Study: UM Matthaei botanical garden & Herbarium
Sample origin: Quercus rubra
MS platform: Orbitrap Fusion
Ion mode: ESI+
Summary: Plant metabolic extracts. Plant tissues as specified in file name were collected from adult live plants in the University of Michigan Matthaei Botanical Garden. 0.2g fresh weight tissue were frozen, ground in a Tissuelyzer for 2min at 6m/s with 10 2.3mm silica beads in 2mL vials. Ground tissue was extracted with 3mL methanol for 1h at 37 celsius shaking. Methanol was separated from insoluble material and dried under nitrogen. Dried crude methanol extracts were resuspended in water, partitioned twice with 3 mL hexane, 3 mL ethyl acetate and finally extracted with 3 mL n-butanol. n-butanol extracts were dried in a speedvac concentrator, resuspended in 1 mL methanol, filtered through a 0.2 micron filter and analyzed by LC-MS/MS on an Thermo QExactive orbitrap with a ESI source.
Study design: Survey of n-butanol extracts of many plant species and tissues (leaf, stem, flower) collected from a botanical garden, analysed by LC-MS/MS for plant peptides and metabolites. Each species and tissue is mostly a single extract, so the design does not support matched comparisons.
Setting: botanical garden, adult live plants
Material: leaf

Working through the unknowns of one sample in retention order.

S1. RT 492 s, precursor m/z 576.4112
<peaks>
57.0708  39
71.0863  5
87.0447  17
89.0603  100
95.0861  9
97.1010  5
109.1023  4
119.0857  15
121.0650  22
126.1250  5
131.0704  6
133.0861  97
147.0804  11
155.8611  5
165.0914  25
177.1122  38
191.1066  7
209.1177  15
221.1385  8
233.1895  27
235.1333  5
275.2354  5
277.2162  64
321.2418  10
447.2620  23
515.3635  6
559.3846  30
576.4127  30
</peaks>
Tentatively Anapoe-X-114, CC(C)(C)CC(C)(C)c1ccc(OCCOCCOCCOCCOCCOCCOCCOCCO)cc1 (C30H54O9, [M+NH4]+). (p = 0.53).
Peak assignments: 576.4127 C30H58NO9+ (precursor); 559.3846 C30H55O9+ (NH3 lost); 277.2162 C18H29O2+; 235.1333 C14H19O3+; 233.1895 C16H25O+; 221.1385 C10H21O5+; 209.1177 C12H17O3+; 191.1066 C12H15O2+; 177.1122 C8H17O4+; 165.0914 C10H13O2+; 147.0804 C10H11O+; 133.0861 C6H13O3+; 131.0704 C6H11O3+; 121.0650 C8H9O+; 119.0857 C9H11+; 97.1010 C7H13+; 95.0861 C7H11+; 89.0603 C4H9O2+; 87.0447 C4H7O2+; 71.0863 C5H11+; 57.0708 C4H9+
Ranked candidates for C30H54O9 [M+NH4]+: 53% Anapoe-X-114, CC(C)(C)CC(C)(C)c1ccc(OCCOCCOCCOCCOCCOCCOCCOCCO)cc1; 11% CCCCCCCCc1ccc(OCCOCCOCCOCCOCCOCCOCCOCCO)cc1; 36% none of these

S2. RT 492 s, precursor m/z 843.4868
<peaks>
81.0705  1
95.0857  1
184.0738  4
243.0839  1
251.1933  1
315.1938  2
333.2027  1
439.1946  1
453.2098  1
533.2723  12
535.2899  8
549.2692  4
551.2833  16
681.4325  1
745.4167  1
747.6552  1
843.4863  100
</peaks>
Ion formula probably C45H72NaO13+. (p = 0.53).
Peak assignments: 843.4863 C45H72NaO13+ (precursor); 681.4325 C39H62NaO8+; 453.2098 C21H34NaO9+; 333.2027 C18H30NaO4+; 315.1938 C18H28NaO3+; 243.0839 C9H16NaO6+; 184.0738 C9H12O4+•; 95.0857 C7H11+; 81.0705 C6H9+

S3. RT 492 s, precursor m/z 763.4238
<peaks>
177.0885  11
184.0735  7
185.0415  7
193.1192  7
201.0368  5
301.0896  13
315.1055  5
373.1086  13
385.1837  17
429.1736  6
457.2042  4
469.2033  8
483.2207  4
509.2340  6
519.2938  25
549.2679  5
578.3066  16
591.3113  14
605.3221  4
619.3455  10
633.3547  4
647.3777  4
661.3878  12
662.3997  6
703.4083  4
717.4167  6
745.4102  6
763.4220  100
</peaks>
Ion C39H64NaO13+, likely [M+Na]+ of C39H64O13; structure open. (p = 0.76).
Peak assignments: 763.4220 C39H64NaO13+ (precursor); 745.4102 C39H62NaO12+ (H2O lost); 717.4167 C38H62NaO11+ (CH2O2 lost); 703.4083 C39H59O11+ (H5NaO2 lost); 509.2340 C24H38NaO10+; 469.2033 C21H34NaO10+; 457.2042 C20H34NaO10+; 429.1736 C18H30NaO10+; 385.1837 C17H30NaO8+; 373.1086 C23H17O5+; 315.1055 C12H20NaO8+; 301.0896 C11H18NaO8+; 201.0368 C6H10NaO6+; 193.1192 C10H18NaO2+; 185.0415 C6H10NaO5+; 184.0735 C9H12O4+•; 177.0885 C9H14NaO2+

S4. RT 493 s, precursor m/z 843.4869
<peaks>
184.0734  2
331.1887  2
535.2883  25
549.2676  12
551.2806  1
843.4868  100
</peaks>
Ion formula probably C45H72NaO13+. (p = 0.64).
Peak assignments: 843.4868 C45H72NaO13+ (precursor); 551.2806 C27H44NaO10+; 331.1887 C18H28NaO4+

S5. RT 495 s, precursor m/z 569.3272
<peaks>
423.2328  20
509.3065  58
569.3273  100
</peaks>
Mass differences fit C2H4O2 to 509.3065. Formula candidates: C37H45O5+, score 0.59. The first would be C37H44O5 as [M+H]+. If C37H45O5+: main product ions: 509.3065 C35H41O3+, 423.2328 C30H31O2+. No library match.

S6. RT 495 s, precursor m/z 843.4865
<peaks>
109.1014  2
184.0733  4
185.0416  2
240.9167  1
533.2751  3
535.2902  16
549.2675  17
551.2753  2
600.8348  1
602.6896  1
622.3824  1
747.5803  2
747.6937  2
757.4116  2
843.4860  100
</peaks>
Ion formula probably C45H72NaO13+. (p = 0.64).
Peak assignments: 843.4860 C45H72NaO13+ (precursor); 757.4116 C40H62NaO12+ (C5H10O lost); 185.0416 C6H10NaO5+; 184.0733 C9H12O4+•; 109.1014 C8H13+

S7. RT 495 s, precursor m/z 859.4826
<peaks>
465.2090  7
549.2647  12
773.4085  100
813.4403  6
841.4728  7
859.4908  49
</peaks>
Ion formula probably C45H72NaO14+. (p = 0.67).
Peak assignments: 859.4908 C45H72NaO14+ (precursor); 841.4728 C45H70NaO13+ (H2O lost); 813.4403 C43H66NaO13+ (C2H6O lost); 549.2647 C27H42NaO10+; 465.2090 C22H34NaO9+

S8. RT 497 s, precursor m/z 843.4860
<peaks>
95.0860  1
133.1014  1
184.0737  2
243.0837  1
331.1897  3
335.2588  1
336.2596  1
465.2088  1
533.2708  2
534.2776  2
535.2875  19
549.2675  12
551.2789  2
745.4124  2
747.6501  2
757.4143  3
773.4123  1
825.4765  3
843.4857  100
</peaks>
Ion formula probably C45H72NaO13+. (p = 0.64).
Peak assignments: 843.4857 C45H72NaO13+ (precursor); 825.4765 C45H70NaO12+ (H2O lost); 773.4123 C40H62NaO13+ (C5H10 lost); 745.4124 C39H62NaO12+ (C6H10O lost); 535.2875 C27H44NaO9+; 533.2708 C27H42NaO9+; 465.2088 C22H34NaO9+; 335.2588 C21H35O3+; 243.0837 C9H16NaO6+; 133.1014 C10H13+; 95.0860 C7H11+

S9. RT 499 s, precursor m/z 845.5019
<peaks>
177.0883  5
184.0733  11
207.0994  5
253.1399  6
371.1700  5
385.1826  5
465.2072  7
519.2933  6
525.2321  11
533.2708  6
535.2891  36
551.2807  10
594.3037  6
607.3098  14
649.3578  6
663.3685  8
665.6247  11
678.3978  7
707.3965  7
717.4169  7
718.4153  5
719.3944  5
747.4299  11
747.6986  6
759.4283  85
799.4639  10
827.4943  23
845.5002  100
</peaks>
Mass differences fit H2O to 827.4943, C2H6O to 799.4639. Formula: undetermined. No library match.

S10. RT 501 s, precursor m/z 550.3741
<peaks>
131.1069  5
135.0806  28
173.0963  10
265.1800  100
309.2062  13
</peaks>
Tentatively CCCCOCCOCC(O)COc1ccc(C(C)(C)c2ccc(OCC(O)COCCCC)cc2)cc1 (C31H48O7, [M+NH4]+). Class: Benzene and substituted derivatives. (p = 0.65).
Peak assignments: 309.2062 C18H29O4+; 265.1800 C16H25O3+; 173.0963 C12H13O+; 135.0806 C9H11O+; 131.1069 C7H15O2+
Ranked candidates for C31H48O7 [M+NH4]+: 65% CCCCOCCOCC(O)COc1ccc(C(C)(C)c2ccc(OCC(O)COCCCC)cc2)cc1; 3% CC(C)COCCOCC(O)COc1ccc(C(C)(C)c2ccc(OCC(O)COCC(C)C)cc2)cc1 (in silico); 32% none of these

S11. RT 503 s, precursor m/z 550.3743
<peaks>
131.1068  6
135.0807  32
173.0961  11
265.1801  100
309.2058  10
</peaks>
Tentatively CCCCOCCOCC(O)COc1ccc(C(C)(C)c2ccc(OCC(O)COCCCC)cc2)cc1 (C31H48O7, [M+NH4]+). Class: Benzene and substituted derivatives. (p = 0.65).
Peak assignments: 309.2058 C18H29O4+; 265.1801 C16H25O3+; 173.0961 C12H13O+; 135.0807 C9H11O+; 131.1068 C7H15O2+
Ranked candidates for C31H48O7 [M+NH4]+: 65% CCCCOCCOCC(O)COc1ccc(C(C)(C)c2ccc(OCC(O)COCCCC)cc2)cc1; 3% CC(C)COCCOCC(O)COc1ccc(C(C)(C)c2ccc(OCC(O)COCC(C)C)cc2)cc1 (in silico); 32% none of these

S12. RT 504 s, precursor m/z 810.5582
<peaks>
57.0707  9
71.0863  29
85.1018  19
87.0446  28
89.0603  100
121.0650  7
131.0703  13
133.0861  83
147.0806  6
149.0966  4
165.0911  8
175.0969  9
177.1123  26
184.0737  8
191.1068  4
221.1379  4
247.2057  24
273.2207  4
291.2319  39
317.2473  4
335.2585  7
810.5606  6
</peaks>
[M+NH4]+ of C41H76O14; a weak lead is CCCCCCCCCc1ccc(OCCOCCOCCOCCOCCOCCOCCOCCOCCOCCOCCOCCOCCO)cc1 or something close to it. (p = 0.52).
Peak assignments: 810.5606 C41H80NO14+ (precursor); 335.2585 C21H35O3+; 317.2473 C21H33O2+; 291.2319 C19H31O2+; 273.2207 C19H29O+; 247.2057 C17H27O+; 221.1379 C10H21O5+; 191.1068 C12H15O2+; 177.1123 C8H17O4+; 175.0969 C8H15O4+; 165.0911 C10H13O2+; 149.0966 C10H13O+; 147.0806 C10H11O+; 133.0861 C6H13O3+; 131.0703 C6H11O3+; 121.0650 C8H9O+; 89.0603 C4H9O2+; 87.0446 C4H7O2+; 85.1018 C6H13+; 71.0863 C5H11+; 57.0707 C4H9+
Ranked candidates for C41H76O14 [M+NH4]+: 23% CCCCCCCCCc1ccc(OCCOCCOCCOCCOCCOCCOCCOCCOCCOCCOCCOCCOCCO)cc1; 5% CCCCCCC(C)(C)c1ccc(OCCOCCOCCOCCOCCOCCOCCOCCOCCOCCOCCOCCOCCO)cc1; 5% CCC(C)CCC(CC)c1ccc(OCCOCCOCCOCCOCCOCCOCCOCCOCCOCCOCCOCCOCCO)cc1; 3% CCCCCC(C)(CC)c1ccc(OCCOCCOCCOCCOCCOCCOCCOCCOCCOCCOCCOCCOCCO)cc1; 64% none of these

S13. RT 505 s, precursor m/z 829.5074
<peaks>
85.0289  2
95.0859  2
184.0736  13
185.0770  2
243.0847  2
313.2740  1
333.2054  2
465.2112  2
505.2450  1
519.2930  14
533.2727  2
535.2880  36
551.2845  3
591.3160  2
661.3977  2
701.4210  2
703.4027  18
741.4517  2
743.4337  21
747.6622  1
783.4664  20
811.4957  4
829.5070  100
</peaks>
Mass differences fit H2O to 811.4957, C2H6O to 783.4664. Fragments with one fitting formula: 85.0289 C4H5O2+. Formula: undetermined. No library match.

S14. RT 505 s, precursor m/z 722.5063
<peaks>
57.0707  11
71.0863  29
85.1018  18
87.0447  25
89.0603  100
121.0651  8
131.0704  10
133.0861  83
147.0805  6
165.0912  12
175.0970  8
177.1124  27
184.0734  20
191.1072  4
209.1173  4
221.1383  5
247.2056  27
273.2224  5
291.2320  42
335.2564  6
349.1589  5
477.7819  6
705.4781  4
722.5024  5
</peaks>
[M+NH4]+ of C37H68O12; a weak lead is CCCCCCCCCc1ccc(OCCOCCOCCOCCOCCOCCOCCOCCOCCOCCOCCO)cc1 or something close to it. Class: Phenol ethers. (p = 0.52).
Peak assignments: 722.5024 C37H72NO12+ (precursor); 705.4781 C37H69O12+ (NH3 lost); 291.2320 C19H31O2+; 273.2224 C19H29O+; 247.2056 C17H27O+; 221.1383 C10H21O5+; 209.1173 C12H17O3+; 191.1072 C12H15O2+; 184.0734 C9H12O4+•; 177.1124 C8H17O4+; 175.0970 C8H15O4+; 165.0912 C10H13O2+; 147.0805 C10H11O+; 133.0861 C6H13O3+; 131.0704 C6H11O3+; 121.0651 C8H9O+; 89.0603 C4H9O2+; 87.0447 C4H7O2+; 85.1018 C6H13+; 71.0863 C5H11+; 57.0707 C4H9+
Ranked candidates for C37H68O12 [M+NH4]+: 37% CCCCCCCCCc1ccc(OCCOCCOCCOCCOCCOCCOCCOCCOCCOCCOCCO)cc1; 11% CCCCCCC(C)(C)c1ccc(OCCOCCOCCOCCOCCOCCOCCOCCOCCOCCOCCO)cc1; 6% CCC(C)CCC(CC)c1ccc(OCCOCCOCCOCCOCCOCCOCCOCCOCCOCCOCCO)cc1; 46% none of these

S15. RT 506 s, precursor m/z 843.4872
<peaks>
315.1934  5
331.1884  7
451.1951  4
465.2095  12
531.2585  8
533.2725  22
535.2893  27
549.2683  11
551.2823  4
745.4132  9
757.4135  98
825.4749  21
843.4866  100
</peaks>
Ion C45H72NaO13+, likely [M+Na]+ of C45H72O13; structure open. (p = 0.76).
Peak assignments: 843.4866 C45H72NaO13+ (precursor); 825.4749 C45H70NaO12+ (H2O lost); 551.2823 C27H44NaO10+; 465.2095 C22H34NaO9+; 331.1884 C18H28NaO4+; 315.1934 C18H28NaO3+

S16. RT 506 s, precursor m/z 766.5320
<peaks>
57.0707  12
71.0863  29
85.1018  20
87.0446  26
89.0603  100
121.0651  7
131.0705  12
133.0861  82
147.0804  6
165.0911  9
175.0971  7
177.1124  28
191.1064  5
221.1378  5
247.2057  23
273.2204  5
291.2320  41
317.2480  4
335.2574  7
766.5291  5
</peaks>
[M+NH4]+ of C39H72O13; a weak lead is CCCCCCCCCc1ccc(OCCOCCOCCOCCOCCOCCOCCOCCOCCOCCOCCOCCO)cc1 or something close to it. (p = 0.52).
Peak assignments: 766.5291 C39H76NO13+ (precursor); 335.2574 C21H35O3+; 317.2480 C21H33O2+; 291.2320 C19H31O2+; 273.2204 C19H29O+; 247.2057 C17H27O+; 221.1378 C10H21O5+; 191.1064 C12H15O2+; 177.1124 C8H17O4+; 175.0971 C8H15O4+; 165.0911 C10H13O2+; 147.0804 C10H11O+; 133.0861 C6H13O3+; 131.0705 C6H11O3+; 121.0651 C8H9O+; 89.0603 C4H9O2+; 87.0446 C4H7O2+; 85.1018 C6H13+; 71.0863 C5H11+; 57.0707 C4H9+
Ranked candidates for C39H72O13 [M+NH4]+: 33% CCCCCCCCCc1ccc(OCCOCCOCCOCCOCCOCCOCCOCCOCCOCCOCCOCCO)cc1; 4% CCCCCCC(C)(C)c1ccc(OCCOCCOCCOCCOCCOCCOCCOCCOCCOCCOCCOCCO)cc1; 63% none of these

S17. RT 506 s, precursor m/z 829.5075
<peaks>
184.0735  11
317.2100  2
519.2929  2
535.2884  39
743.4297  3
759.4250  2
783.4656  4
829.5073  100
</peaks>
Ion formula probably C45H74NaO12+. Class: Fatty Acyls. (p = 0.85).
Peak assignments: 829.5073 C45H74NaO12+ (precursor); 783.4656 C43H68NaO11+ (C2H6O lost); 519.2929 C27H44NaO8+; 184.0735 C9H12O4+•

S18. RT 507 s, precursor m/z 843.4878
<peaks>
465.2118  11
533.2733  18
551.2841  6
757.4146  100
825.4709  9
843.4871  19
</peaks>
Ion C45H72NaO13+, likely [M+Na]+ of C45H72O13; structure open. This scan alone may not settle the call. (p = 0.72)

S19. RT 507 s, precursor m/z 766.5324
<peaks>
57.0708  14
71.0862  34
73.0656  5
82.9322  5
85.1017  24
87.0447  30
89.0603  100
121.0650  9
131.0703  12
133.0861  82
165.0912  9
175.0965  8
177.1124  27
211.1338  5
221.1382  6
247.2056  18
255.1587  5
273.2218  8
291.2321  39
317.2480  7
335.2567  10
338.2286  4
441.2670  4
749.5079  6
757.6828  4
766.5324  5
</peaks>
[M+NH4]+ of C39H72O13; a weak lead is CCCCCCCCCc1ccc(OCCOCCOCCOCCOCCOCCOCCOCCOCCOCCOCCOCCO)cc1 or something close to it. (p = 0.52).
Peak assignments: 766.5324 C39H76NO13+ (precursor); 749.5079 C39H73O13+ (NH3 lost); 335.2567 C21H35O3+; 317.2480 C21H33O2+; 291.2321 C19H31O2+; 273.2218 C19H29O+; 255.1587 C14H23O4+; 247.2056 C17H27O+; 221.1382 C10H21O5+; 211.1338 C12H19O3+; 177.1124 C8H17O4+; 175.0965 C8H15O4+; 165.0912 C10H13O2+; 133.0861 C6H13O3+; 131.0703 C6H11O3+; 121.0650 C8H9O+; 89.0603 C4H9O2+; 87.0447 C4H7O2+; 85.1017 C6H13+; 73.0656 C4H9O+; 71.0862 C5H11+; 57.0708 C4H9+
Ranked candidates for C39H72O13 [M+NH4]+: 33% CCCCCCCCCc1ccc(OCCOCCOCCOCCOCCOCCOCCOCCOCCOCCOCCOCCO)cc1; 4% CCCCCCC(C)(C)c1ccc(OCCOCCOCCOCCOCCOCCOCCOCCOCCOCCOCCOCCO)cc1; 63% none of these
